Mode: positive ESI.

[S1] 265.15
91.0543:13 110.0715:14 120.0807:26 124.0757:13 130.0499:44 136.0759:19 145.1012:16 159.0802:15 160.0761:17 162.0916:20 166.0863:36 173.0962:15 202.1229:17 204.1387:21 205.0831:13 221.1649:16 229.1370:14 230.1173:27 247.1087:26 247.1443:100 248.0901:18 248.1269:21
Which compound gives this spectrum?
Fragments with one fitting formula: 130.0499 C5H8NO3+, 120.0807 C8H10N+, 110.0715 C5H8N3+. Possible markers: 120.0807 (phenylalanine immonium). Formula: undetermined. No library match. Elutes at 3.4 min.

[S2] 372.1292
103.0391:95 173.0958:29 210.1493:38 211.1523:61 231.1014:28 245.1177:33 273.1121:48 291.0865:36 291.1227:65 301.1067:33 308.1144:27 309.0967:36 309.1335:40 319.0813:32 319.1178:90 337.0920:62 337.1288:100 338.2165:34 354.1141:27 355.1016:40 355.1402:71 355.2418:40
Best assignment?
Fragments with one fitting formula: 103.0391 C4H7O3+. Formula: undetermined. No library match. Elutes at 3.4 min.

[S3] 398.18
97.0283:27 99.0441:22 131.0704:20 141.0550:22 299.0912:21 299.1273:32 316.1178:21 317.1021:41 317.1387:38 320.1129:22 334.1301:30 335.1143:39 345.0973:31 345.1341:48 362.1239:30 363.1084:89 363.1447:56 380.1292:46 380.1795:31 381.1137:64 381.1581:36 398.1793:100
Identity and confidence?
Fragments with one fitting formula: 141.0550 C7H9O3+, 131.0704 C6H11O3+, 99.0441 C5H7O2+, 97.0283 C5H5O2+. Formula: undetermined. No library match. Elutes at 3.4 min.

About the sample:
Source given for the study: environmental samples
Acquired on: Q Exactive
Extract: solid-phase extraction (PPL)
Material: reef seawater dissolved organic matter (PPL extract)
Setting: coral reef, Moorea
Dataset: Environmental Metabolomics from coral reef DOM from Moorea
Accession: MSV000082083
